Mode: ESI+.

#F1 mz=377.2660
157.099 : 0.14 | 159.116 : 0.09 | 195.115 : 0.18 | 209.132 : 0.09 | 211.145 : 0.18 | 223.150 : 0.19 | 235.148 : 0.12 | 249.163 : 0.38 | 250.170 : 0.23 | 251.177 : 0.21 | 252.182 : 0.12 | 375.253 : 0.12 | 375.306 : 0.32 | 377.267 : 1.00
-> By mass alone: 159.116 C12H15+. Retention 393 s.

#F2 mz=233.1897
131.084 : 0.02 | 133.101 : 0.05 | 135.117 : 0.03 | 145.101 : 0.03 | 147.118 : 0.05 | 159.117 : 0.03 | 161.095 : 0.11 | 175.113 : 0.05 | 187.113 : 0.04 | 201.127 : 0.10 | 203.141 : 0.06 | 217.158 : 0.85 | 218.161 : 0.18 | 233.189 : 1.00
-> Ion C16H25O+, likely [M+H]+ of C16H24O; structure open. A better scan would help confirm this. Retention 396 s.
Peaks: 133.101 C10H13+; 147.118 C11H15+ (C5H10O lost); 161.095 C11H13O+ (C5H12 lost); 217.158 C15H21O+ (CH4 lost); 233.189 precursor

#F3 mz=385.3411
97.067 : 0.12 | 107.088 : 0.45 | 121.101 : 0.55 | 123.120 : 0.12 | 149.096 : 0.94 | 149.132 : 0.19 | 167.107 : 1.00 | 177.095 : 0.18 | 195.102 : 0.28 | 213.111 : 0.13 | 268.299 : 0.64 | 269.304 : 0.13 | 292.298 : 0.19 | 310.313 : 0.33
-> Ion formula probably C22H45N2O3+. A better scan would help confirm this. Retention 396 s.
Peaks: 121.101 C9H13+; 149.096 C10H13O+; 149.132 C11H17+; 167.107 C10H15O2+; 195.102 C11H15O3+; 268.299 C18H38N+

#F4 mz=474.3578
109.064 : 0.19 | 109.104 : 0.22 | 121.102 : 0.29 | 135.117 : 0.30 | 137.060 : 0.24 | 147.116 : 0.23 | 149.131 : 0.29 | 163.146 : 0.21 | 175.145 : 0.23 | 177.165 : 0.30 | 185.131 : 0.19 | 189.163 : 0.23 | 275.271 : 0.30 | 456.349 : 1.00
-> Ion formula probably C29H48NO4+. A better scan would help confirm this. Retention 398 s.

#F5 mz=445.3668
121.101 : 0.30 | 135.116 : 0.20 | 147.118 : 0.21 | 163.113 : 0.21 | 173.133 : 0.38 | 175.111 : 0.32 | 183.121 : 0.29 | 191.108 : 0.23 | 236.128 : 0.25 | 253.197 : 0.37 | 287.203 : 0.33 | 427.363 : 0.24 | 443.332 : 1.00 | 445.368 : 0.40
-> Ion formula probably C29H49O3+. Retention 399 s.

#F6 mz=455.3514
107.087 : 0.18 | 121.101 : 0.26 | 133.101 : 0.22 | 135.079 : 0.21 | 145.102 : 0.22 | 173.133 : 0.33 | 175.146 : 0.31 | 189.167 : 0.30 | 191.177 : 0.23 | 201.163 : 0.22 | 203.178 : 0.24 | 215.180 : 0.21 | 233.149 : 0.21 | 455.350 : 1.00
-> Ion C30H47O3+, likely [M+H]+ of C30H46O3; structure open. Retention 400 s.

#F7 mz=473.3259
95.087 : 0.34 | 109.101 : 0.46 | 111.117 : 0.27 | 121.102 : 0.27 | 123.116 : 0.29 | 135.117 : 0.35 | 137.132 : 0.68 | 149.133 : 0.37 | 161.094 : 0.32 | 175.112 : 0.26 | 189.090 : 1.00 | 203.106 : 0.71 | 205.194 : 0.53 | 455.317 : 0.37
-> Ion formula probably C29H45O5+. Retention 403 s.
Peaks: 109.101 C8H13+; 111.117 C8H15+; 123.116 C9H15+; 135.117 C10H15+; 137.132 C10H17+; 149.133 C11H17+; 175.112 C12H15O+; 189.090 C12H13O2+; 203.106 C13H15O2+; 205.194 C15H25+; 455.317 C29H43O4+ (H2O lost)

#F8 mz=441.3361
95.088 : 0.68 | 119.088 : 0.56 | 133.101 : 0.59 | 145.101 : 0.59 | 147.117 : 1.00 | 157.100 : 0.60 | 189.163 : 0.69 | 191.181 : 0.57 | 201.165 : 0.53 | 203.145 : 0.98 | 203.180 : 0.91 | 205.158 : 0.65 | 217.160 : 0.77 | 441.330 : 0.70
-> By mass alone: 157.100 C12H13+, 147.117 C11H15+, 145.101 C11H13+, 133.101 C10H13+. Retention 403 s.

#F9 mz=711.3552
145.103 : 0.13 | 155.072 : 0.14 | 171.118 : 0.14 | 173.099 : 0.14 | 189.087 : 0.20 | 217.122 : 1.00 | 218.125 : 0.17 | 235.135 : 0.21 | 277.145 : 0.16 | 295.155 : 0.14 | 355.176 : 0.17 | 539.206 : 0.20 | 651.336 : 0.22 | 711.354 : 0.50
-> Mass differences fit C2H4O2 to 651.336. Retention 404 s.

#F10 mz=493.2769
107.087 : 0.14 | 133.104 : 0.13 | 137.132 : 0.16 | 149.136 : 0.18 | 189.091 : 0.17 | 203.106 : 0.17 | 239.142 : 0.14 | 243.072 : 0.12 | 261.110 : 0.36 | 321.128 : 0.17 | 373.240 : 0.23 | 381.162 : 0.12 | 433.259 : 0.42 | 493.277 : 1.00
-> Ion formula probably C25H42NaO8+. A better scan would help confirm this. Retention 404 s.

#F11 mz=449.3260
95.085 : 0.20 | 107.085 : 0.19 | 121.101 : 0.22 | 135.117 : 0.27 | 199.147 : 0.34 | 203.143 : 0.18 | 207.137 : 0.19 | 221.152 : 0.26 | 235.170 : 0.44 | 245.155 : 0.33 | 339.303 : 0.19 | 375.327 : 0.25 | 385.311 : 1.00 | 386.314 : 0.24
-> Ion formula probably C27H45O5+. Retention 406 s.
Peaks: 95.085 C7H11+; 107.085 C8H11+; 121.101 C9H13+; 135.117 C10H15+; 199.147 C15H19+; 203.143 C14H19O+; 207.137 C13H19O2+; 235.170 C15H23O2+; 339.303 C25H39+; 375.327 C25H43O2+ (C2H2O3 lost); 385.311 C26H41O2+ (CH2O2 + H2O lost)

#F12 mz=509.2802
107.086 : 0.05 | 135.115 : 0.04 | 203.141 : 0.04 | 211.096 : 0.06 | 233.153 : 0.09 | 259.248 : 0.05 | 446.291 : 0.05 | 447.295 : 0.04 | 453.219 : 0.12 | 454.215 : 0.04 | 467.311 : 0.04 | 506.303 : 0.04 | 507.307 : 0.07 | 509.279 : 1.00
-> Ion formula probably C29H43NaO4P+. This ion alone may not settle the call. Retention 407 s.

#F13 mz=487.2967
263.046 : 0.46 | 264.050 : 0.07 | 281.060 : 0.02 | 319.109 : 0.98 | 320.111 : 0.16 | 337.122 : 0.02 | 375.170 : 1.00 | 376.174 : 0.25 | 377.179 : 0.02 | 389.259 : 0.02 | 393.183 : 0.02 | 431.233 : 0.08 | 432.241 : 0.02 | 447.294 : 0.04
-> Tentatively CC(C)(C)c1cc2c(c(C(C)(C)C)c1)OP(=O)(O)Oc1c(cc(C(C)(C)C)cc1C(C)(C)C)C2 (C29H43O4P, [M+H]+). Likely class: Organic phosphoric acids and derivatives. Retention 410 s.
Peaks: 263.046 C13H12O4P+; 319.109 C17H20O4P+; 375.170 C21H28O4P+; 431.233 C25H36O4P+ (C4H8 lost)
Chance of each structure for C29H43O4P [M+H]+: CC(C)(C)c1cc2c(c(C(C)(C)C)c1)OP(=O)(O)Oc1c(cc(C(C)(C)C)cc1C(C)(C)C)C2 (0.52); CC(C)(C)c1ccc2c(C(C)(C)C)c1Cc1c(C(C)(C)C)ccc(c1C(C)(C)C)OP(=O)(O)O2 (0.04); COP1(=O)Oc2c(cc(C(C)(C)C)cc2C(C)(C)C)-c2cc(C(C)(C)C)cc(C(C)(C)C)c2O1 (0.04); CC(C)(C)c1cc2c(c(C(C)(C)C)c1)Cc1c(cc(C(C)(C)C)cc1C(C)(C)C)OP(=O)(O)O2 (0.04); not listed (0.36)

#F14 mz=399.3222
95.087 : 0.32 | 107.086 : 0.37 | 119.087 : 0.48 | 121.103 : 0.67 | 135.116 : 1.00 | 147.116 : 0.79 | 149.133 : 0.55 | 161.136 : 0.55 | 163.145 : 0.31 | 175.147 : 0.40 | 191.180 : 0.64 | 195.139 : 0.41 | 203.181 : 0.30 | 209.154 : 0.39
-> By mass alone: 147.116 C11H15+, 107.086 C8H11+. Retention 410 s.

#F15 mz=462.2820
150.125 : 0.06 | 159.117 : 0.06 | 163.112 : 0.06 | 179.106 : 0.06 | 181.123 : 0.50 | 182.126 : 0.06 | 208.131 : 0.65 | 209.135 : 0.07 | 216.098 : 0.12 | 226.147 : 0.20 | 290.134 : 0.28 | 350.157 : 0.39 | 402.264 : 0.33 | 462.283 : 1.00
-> Ion formula probably C24H41NNaO6+. Retention 410 s.
Peaks: 150.125 C8H17NNa+; 159.117 C12H15+; 163.112 C11H15O+; 179.106 C11H15O2+; 181.123 C11H17O2+; 208.131 C10H19NNaO2+; 350.157 C16H25NNaO6+; 402.264 C24H36NO4+ (H5NaO2 lost); 462.283 precursor

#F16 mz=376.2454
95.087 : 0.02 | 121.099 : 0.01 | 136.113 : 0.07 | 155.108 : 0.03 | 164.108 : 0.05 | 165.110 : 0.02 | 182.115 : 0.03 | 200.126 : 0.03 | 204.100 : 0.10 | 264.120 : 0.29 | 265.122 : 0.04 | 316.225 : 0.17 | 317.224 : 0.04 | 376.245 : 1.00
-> Ion C20H35NNaO4+, likely [M+Na]+ of C20H35NO4; structure open. Retention 412 s.
Peaks: 182.115 C8H17NNaO2+; 200.126 C8H19NNaO3+; 204.100 C10H15NNaO2+; 264.120 C12H19NNaO4+; 316.225 C18H31NNaO2+ (C2H4O2 lost); 376.245 precursor

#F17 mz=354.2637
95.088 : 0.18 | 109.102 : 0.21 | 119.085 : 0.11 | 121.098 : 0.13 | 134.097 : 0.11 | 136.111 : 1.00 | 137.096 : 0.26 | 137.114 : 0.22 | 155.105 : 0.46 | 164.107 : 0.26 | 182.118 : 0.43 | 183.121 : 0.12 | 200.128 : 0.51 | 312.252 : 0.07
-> Ion C20H36NO4+, likely [M+H]+ of C20H35NO4; structure open. Retention 412 s.
Peaks: 109.102 C8H13+; 119.085 C9H11+; 136.111 C9H14N+; 137.096 C9H13O+; 164.107 C10H14NO+; 182.118 C10H16NO2+; 200.128 C10H18NO3+; 312.252 C18H34NO3+ (C2H2O lost)

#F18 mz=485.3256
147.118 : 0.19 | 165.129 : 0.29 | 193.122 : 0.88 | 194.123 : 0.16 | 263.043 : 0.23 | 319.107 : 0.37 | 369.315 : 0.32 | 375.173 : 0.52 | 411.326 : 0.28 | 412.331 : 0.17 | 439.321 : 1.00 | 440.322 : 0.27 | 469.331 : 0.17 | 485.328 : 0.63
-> Composition C30H45O5+; not identified further. A better scan would help confirm this. Retention 414 s.
Peaks: 193.122 C12H17O2+; 369.315 C26H41O+; 411.326 C28H43O2+ (C2H2O3 lost); 439.321 C29H43O3+ (CH2O2 lost); 485.328 precursor

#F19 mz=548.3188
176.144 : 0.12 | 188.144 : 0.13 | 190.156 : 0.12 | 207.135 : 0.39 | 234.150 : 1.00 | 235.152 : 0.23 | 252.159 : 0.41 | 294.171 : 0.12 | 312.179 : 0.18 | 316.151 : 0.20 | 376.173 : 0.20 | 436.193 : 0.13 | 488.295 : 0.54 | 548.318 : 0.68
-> Ion C28H47NNaO8+, likely [M+Na]+ of C28H47NO8; structure open. Likely class: Carboxylic acids and derivatives. A better scan would help confirm this. Retention 416 s.
Peaks: 176.144 C12H18N+; 188.144 C13H18N+; 190.156 C11H21NNa+; 207.135 C11H20NaO2+; 234.150 C14H20NO2+; 252.159 C14H22NO3+; 294.171 C16H24NO4+; 316.151 C16H23NNaO4+; 376.173 C18H27NNaO6+; 436.193 C20H31NNaO8+; 488.295 C26H43NNaO6+ (C2H4O2 lost); 548.318 precursor

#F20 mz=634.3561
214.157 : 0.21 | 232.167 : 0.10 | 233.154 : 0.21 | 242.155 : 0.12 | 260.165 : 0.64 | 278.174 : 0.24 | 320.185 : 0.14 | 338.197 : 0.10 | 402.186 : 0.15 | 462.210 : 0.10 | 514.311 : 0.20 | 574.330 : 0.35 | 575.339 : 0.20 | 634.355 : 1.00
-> Ion formula probably C30H48N7O8+. The call may need more than this one scan. Retention 418 s.
Peaks: 233.154 C15H21O2+; 260.165 C16H22NO2+; 634.355 precursor

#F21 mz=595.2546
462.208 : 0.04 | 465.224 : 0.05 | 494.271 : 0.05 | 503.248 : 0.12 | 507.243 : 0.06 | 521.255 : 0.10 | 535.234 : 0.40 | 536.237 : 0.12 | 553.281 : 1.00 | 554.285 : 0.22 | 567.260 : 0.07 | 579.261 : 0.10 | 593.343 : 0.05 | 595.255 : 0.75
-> Ion C34H35N4O6+, likely [M+H]+ of C34H34N4O6; structure open. Retention 419 s.

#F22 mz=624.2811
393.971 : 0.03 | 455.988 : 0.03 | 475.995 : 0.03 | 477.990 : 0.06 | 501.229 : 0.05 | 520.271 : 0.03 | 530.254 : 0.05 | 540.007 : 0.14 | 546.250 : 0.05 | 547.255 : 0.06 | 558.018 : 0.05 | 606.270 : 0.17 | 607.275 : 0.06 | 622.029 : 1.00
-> Ion formula probably C35H38N5O6+. This ion alone may not settle the call. Much of the strong signal is not assigned to this ion. Retention 420 s.

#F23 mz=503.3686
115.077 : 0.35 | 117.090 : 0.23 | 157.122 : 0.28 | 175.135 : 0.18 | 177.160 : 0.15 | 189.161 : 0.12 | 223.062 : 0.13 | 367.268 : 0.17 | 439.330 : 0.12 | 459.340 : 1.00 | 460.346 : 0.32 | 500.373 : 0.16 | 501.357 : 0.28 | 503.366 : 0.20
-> By mass alone: 157.122 C9H17O2+. Retention 422 s.

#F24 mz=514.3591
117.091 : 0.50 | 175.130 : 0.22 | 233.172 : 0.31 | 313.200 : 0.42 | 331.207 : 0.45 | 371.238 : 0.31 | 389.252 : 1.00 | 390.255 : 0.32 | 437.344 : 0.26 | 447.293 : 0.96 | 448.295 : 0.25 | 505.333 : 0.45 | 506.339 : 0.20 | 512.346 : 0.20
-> Unknown. Retention 422 s.

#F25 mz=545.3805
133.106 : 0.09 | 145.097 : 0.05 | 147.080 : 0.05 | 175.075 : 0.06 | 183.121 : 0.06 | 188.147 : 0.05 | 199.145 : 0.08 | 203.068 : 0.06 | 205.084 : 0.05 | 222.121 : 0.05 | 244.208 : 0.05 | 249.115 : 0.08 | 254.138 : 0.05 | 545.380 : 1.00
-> Ion formula probably C33H53O6+. A better scan would help confirm this. Retention 428 s.

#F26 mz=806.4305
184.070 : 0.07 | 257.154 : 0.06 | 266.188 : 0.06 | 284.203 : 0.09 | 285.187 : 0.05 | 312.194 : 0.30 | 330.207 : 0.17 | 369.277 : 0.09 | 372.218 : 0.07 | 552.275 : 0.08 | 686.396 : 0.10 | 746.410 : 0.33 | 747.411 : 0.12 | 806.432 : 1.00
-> Mass differences fit C2H4O2 to 746.410. Retention 428 s.

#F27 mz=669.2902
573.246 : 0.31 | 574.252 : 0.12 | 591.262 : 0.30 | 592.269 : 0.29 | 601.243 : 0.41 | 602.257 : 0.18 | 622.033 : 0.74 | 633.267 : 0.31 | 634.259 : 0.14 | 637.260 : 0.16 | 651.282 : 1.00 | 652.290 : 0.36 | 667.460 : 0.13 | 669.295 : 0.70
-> Ion formula probably C37H41N4O8+. A better scan would help confirm this. Retention 429 s.
Peaks: 591.262 C35H35N4O5+ (C2H6O3 lost); 601.243 C36H33N4O5+ (CH8O3 lost); 633.267 C37H37N4O6+ (2 H2O lost); 651.282 C37H39N4O7+ (H2O lost); 652.290 C37H40N4O7+•; 669.295 precursor

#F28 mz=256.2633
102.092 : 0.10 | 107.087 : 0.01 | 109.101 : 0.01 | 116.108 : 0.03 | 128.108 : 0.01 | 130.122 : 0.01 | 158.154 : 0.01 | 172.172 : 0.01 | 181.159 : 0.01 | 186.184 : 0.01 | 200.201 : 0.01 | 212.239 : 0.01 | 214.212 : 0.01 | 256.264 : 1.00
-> Ion C16H34NO+, likely [M+H]+ of C16H33NO; structure open. A better scan would help confirm this. Retention 430 s.
Peaks: 102.092 C5H12NO+; 109.101 C8H13+; 116.108 C6H14NO+; 130.122 C7H16NO+; 158.154 C9H20NO+ (C7H14 lost); 200.201 C12H26NO+ (C4H8 lost); 256.264 precursor
Chance of each structure for C16H33NO [M+H]+: N,N-dimethyltetradecanamide, CCCCCCCCCCCCCC(=O)N(C)C (0.13); not listed (0.87)

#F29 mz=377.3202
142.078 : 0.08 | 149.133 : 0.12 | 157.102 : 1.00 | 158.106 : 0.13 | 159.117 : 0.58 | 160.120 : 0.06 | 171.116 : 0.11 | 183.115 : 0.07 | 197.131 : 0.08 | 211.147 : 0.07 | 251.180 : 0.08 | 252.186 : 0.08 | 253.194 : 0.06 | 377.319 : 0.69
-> Ion formula probably C28H41+. Retention 430 s.
Peaks: 149.133 C11H17+; 157.102 C12H13+; 159.117 C12H15+; 171.116 C13H15+; 251.180 C19H23+; 253.194 C19H25+; 377.319 precursor

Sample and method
Organism or sample type: Atta texana
Instrument: maXis
Sample: method: C18 reversed phase LC, maXis Q-TOF, ESI positive; extract: dichloromethane-methanol (2:1); material: fungus garden; setting: fungus garden layer C
Data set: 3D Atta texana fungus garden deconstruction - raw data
